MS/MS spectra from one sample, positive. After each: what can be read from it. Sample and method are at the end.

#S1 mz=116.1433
{"peaks": [[58.0658,11],[59.0609,14],[60.0449,121],[70.0654,50],[72.0449,12],[72.0811,60,"C4H10N+"],[73.0764,35],[74.0603,24],[74.0968,494,"C4H12N+"],[75.0556,29],[98.0965,25],[100.0760,15],[116.1435,999,"C7H18N+ (precursor)"]]}
Result: Ion C7H18N+, likely [M+H]+ of C7H17N; structure open. A better scan would help confirm this. Confidence 0.89. Eluted at 7.4 min.

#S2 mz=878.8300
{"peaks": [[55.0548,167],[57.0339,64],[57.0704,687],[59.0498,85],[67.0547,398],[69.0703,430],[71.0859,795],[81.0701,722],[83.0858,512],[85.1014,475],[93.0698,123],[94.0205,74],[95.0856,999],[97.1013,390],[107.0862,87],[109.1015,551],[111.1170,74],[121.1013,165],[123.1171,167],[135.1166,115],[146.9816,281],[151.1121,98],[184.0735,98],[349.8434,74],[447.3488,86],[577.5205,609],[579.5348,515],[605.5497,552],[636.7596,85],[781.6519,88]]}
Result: Small ions: 151.1121 C10H15O+, 135.1166 C10H15+, 123.1171 C9H15+, 111.1170 C8H15+, 109.1015 C8H13+, 107.0862 C8H11+, 97.1013 C7H13+, 95.0856 C7H11+, 93.0698 C7H9+, 85.1014 C6H13+, 83.0858 C6H11+, 81.0701 C6H9+, 71.0859 C5H11+, 69.0703 C5H9+, 67.0547 C5H7+, 59.0498 C3H7O+, 57.0704 C4H9+, 57.0339 C3H5O+, 55.0548 C4H7+. No confident formula. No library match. Eluted at 7.4 min.

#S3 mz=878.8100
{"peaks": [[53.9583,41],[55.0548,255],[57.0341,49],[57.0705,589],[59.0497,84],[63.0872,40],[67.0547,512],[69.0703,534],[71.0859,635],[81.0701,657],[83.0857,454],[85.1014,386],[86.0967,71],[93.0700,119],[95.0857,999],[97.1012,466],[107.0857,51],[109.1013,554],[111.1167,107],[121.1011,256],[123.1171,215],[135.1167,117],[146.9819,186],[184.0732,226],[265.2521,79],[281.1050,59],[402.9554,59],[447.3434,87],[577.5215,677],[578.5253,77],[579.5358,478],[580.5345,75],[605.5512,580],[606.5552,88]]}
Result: Ion formula probably C55H106NO6+. Eluted at 7.6 min.

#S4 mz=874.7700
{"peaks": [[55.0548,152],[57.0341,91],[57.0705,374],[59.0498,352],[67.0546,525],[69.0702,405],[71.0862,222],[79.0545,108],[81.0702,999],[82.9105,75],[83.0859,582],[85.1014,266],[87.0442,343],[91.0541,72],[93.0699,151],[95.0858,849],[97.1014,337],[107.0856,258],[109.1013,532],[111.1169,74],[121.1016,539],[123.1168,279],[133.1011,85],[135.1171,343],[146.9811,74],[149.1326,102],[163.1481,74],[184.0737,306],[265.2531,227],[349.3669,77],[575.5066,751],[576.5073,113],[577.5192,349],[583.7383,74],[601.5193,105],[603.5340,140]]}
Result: Small ions: 163.1481 C12H19+, 149.1326 C11H17+, 135.1171 C10H15+, 123.1168 C9H15+, 111.1169 C8H15+, 109.1013 C8H13+, 107.0856 C8H11+, 97.1014 C7H13+, 95.0858 C7H11+, 93.0699 C7H9+, 91.0541 C7H7+, 87.0442 C4H7O2+, 85.1014 C6H13+, 83.0859 C6H11+, 81.0702 C6H9+, 79.0545 C6H7+, 71.0862 C5H11+, 69.0702 C5H9+, 67.0546 C5H7+, 59.0498 C3H7O+, 57.0705 C4H9+, 57.0341 C3H5O+, 55.0548 C4H7+. No confident formula. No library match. Eluted at 7.6 min.

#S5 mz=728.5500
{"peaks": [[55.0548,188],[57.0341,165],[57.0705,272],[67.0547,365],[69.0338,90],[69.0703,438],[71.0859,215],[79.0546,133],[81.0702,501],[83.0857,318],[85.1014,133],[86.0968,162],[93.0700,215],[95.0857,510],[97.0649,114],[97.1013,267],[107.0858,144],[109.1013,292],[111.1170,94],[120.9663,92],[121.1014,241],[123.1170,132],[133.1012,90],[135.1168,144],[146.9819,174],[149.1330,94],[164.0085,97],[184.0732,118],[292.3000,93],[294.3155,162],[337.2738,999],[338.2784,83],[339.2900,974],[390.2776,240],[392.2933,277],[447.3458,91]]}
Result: Small ions: 149.1330 C11H17+, 135.1168 C10H15+, 123.1170 C9H15+, 111.1170 C8H15+, 109.1013 C8H13+, 107.0858 C8H11+, 97.1013 C7H13+, 97.0649 C6H9O+, 95.0857 C7H11+, 93.0700 C7H9+, 86.0968 C5H12N+, 85.1014 C6H13+, 83.0857 C6H11+, 81.0702 C6H9+, 79.0546 C6H7+, 71.0859 C5H11+, 69.0703 C5H9+, 69.0338 C4H5O+, 67.0547 C5H7+, 57.0705 C4H9+, 57.0341 C3H5O+, 55.0548 C4H7+. No confident formula. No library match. Eluted at 7.7 min.

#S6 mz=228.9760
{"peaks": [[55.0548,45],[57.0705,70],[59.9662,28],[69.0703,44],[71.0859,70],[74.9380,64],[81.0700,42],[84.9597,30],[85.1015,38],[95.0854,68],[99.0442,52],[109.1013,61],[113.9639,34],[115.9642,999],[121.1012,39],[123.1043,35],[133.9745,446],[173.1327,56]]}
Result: No confident formula. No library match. Eluted at 8.7 min.

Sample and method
Species: Homo sapiens
Acquired on: Q Exactive
Method: C18 positive ESI, Q Exactive
Clinical group: healthy
Extract: ethanol-water (9:1)
Material: nasal cavity
Project: Amerindians UrbanizationGradient
Tags: feces, urine, skin, urban
